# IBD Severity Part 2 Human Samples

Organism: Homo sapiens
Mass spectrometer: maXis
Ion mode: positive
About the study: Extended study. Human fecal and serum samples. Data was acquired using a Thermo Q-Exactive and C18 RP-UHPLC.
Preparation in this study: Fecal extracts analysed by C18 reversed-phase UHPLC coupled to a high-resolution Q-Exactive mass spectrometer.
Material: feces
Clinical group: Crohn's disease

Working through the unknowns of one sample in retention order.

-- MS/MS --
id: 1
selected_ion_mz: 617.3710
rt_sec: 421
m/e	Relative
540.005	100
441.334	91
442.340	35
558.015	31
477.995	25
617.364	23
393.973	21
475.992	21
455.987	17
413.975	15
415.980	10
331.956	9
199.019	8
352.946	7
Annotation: Losses from the precursor: C6H8O6 to 441.334. Best ion formula, uncertain: C33H54NaO9+. Some main peaks are unassigned, so the spectrum may be mixed.

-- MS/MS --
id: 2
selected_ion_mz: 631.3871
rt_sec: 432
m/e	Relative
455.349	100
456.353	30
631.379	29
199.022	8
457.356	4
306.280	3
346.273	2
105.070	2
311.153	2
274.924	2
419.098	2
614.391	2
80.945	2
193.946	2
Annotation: Losses from the precursor: C6H8O6 to 455.349. Ion C34H56NaO9+, likely [M+Na]+ of C34H56O9; structure open. Confidence 0.84.

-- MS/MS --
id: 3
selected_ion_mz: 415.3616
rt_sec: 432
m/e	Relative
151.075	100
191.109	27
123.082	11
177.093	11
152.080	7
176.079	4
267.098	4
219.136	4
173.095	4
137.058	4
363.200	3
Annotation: Candidate ion formulas, none certain: C28H47O2+ 0.20.

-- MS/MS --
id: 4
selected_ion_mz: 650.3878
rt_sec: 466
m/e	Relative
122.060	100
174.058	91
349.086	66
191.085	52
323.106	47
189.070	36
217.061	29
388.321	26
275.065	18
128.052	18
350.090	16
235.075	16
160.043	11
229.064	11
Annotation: Best ion formula, uncertain: C34H56N3O7S+. Confidence 0.58.

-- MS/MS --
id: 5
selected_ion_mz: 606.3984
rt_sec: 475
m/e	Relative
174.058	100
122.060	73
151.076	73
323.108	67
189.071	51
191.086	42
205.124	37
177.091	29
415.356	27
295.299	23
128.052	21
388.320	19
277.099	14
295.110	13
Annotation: Ion C33H56N3O5S+, likely [M+H]+ of C33H55N3O5S; structure open. Class: Carboxylic acids and derivatives. Confidence 0.87.
Structure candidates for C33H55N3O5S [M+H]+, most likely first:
- 0.14 CCCCCCCCCCCCCCCCCC(=O)NC(C(=O)NCC1NC(C(=O)O)C(C)(C)S1)c1ccc(O)cc1 (in silico)
- 0.03 CCCCCCCCCCCCCCCCCC(=O)Oc1ccc(C(N)C(=O)NCC2NC(C(=O)O)C(C)(C)S2)cc1 (in silico)
- 0.83 none of these

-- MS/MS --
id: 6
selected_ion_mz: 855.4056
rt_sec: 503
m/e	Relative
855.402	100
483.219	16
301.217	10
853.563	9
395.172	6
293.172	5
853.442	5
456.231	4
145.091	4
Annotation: Best ion formula, uncertain: C40H64NaO18+. Confidence 0.72.

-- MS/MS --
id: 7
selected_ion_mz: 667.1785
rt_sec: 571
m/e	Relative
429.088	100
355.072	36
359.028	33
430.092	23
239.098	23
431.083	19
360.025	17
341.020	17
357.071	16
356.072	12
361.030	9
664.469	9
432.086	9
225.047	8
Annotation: Reads as siloxane background ion. Confidence 0.95.

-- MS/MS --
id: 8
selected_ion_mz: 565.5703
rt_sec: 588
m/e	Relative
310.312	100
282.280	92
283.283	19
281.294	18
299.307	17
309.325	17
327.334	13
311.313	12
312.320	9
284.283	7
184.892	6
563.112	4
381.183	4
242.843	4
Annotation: Best ion formula, uncertain: C36H73N2O2+. This spectrum alone may not be enough to confirm it.

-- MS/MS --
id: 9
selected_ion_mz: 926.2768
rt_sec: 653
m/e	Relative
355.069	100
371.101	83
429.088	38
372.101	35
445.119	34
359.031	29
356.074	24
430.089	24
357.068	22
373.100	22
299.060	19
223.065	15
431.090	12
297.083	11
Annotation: Reads as siloxane background ion. Confidence 0.95.

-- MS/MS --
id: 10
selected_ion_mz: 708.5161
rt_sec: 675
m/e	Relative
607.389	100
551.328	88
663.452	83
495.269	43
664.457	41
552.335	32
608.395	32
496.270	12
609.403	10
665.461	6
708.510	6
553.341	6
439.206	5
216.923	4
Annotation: Losses from the precursor: C2H7N to 663.452. Candidate ion formulas, none certain: C37H76NO7P2+ 0.19.

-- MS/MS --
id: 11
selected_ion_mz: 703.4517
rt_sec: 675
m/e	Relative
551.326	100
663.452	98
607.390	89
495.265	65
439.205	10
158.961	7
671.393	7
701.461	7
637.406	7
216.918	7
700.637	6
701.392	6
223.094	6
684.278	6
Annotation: Best ion formula, uncertain: C42H65NaO5P+. Confidence 0.87.

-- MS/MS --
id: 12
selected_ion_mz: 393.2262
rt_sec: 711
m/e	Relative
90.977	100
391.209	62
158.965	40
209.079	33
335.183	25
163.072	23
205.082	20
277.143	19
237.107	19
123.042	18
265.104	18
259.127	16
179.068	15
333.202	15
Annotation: Losses from the precursor: C2H4O2 to 333.202.

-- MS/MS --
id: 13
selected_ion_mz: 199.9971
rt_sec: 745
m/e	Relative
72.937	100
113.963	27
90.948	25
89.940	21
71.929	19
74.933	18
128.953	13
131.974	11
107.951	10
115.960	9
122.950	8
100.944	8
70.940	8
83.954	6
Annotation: Reads as inorganic or metal-containing ion. Confidence 0.80.
